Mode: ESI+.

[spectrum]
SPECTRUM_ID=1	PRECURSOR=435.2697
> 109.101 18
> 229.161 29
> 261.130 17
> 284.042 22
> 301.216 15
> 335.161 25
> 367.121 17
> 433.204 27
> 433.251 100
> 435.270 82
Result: Tentative composition C25H39O6+. This scan alone may not settle the call. Some main peaks are unassigned, so the spectrum may be mixed. Elutes at 4.5 min.

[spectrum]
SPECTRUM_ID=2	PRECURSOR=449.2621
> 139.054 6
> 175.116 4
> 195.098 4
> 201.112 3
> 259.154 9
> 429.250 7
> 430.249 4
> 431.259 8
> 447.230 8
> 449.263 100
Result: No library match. Formula: undetermined. Elutes at 4.5 min.

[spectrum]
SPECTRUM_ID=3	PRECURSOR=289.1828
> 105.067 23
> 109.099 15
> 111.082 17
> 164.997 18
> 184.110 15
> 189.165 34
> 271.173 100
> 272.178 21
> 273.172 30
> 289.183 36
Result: Tentative composition C15H29O3S+. This scan alone may not settle the call. Elutes at 4.5 min.

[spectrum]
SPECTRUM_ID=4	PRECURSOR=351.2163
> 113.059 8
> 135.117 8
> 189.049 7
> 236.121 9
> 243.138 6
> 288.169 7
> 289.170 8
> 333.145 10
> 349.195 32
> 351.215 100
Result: Tentative composition C20H31O5+. This scan alone may not settle the call. Elutes at 4.5 min.

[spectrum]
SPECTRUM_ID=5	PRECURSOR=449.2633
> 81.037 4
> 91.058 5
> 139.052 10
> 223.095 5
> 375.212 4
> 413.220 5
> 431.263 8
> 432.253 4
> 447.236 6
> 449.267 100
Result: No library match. Formula: undetermined. Elutes at 4.6 min.

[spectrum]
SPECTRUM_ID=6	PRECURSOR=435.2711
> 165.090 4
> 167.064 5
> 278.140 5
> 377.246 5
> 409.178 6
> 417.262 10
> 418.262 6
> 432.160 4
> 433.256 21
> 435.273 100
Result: Tentative composition C25H39O6+. This scan alone may not settle the call. Elutes at 4.6 min.

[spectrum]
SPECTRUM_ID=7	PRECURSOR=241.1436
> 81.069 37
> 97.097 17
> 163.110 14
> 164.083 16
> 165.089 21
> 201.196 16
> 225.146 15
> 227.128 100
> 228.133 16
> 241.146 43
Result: Tentative composition C13H21O4+. This scan alone may not settle the call. Estimated probability 0.79. Elutes at 4.6 min.
Annotated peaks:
- m/z 81.069 C6H9+
- m/z 227.128 C12H19O4+ loss of CH2
- m/z 241.146 C13H21O4+ (precursor)
Chance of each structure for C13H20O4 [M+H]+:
- dimethyl (E)-5-prop-1-en-2-yloct-3-enedioate, C=C(C)C(C=CCC(=O)OC)CCC(=O)OC (0.10)
- other (0.90)

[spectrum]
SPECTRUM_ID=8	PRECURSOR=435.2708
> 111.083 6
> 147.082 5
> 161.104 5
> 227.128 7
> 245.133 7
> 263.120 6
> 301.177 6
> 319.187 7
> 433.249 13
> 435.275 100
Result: Tentative composition C25H39O6+. This scan alone may not settle the call. Elutes at 4.6 min.

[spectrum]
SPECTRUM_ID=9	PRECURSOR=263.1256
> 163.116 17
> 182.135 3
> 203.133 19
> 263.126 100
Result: Tentative composition C13H20NaO4+. This scan alone may not settle the call. Elutes at 4.6 min.

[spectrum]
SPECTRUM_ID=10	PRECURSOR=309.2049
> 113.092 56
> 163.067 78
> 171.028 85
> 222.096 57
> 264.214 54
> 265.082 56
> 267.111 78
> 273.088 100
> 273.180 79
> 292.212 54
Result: Tentative composition C18H29O4+. This scan alone may not settle the call. Elutes at 4.6 min.

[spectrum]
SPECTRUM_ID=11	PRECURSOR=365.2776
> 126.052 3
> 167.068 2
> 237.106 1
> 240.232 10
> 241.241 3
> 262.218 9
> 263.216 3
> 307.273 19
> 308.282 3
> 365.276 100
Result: Likely Lauramidopropyl betaine, CCCCCCCCCCCC(=O)NCCC[N+](C)(C)CC(=O)[O-] or a close isomer (C19H38N2O3, [M+Na]+). Estimated probability 0.89. Elutes at 4.6 min.
Annotated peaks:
- m/z 126.052 C4H9NNaO2+
- m/z 167.068 C7H12NaO3+
- m/z 240.232 C15H30NO+
- m/z 262.218 C17H28NO+
- m/z 365.276 C19H38N2NaO3+ (precursor)
Chance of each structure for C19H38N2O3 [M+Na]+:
- Lauramidopropyl betaine, CCCCCCCCCCCC(=O)NCCC[N+](C)(C)CC(=O)[O-] (0.89)
- other (0.11)

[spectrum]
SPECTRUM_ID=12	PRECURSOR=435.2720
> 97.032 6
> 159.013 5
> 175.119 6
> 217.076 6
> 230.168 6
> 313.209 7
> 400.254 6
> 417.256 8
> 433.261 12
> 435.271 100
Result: Tentative composition C25H39O6+. This scan alone may not settle the call. Elutes at 4.7 min.

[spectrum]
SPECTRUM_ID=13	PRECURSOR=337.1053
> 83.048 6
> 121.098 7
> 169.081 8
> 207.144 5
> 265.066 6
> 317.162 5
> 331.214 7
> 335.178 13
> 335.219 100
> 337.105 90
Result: Tentative composition C18H18NaO5+. Another ion of the same compound would help confirm this. Elutes at 4.7 min.

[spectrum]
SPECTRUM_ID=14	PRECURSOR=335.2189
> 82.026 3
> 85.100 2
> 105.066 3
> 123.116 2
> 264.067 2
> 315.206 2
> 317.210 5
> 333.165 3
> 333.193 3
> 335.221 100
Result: Tentative composition C20H31O4+. This scan alone may not settle the call. Elutes at 4.7 min.

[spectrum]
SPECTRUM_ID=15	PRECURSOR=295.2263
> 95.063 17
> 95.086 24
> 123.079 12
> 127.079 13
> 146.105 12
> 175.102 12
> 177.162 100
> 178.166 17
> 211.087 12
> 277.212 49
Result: The ion is C18H31O3+. Elutes at 4.7 min.

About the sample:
Sample origin: Homo sapiens
Acquired on: maXis
Preparation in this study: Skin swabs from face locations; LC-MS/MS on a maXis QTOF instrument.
Run details: material: facial skin swab; treatment: Colgate facial cleanser; time: day 14, 24 hours after use
Data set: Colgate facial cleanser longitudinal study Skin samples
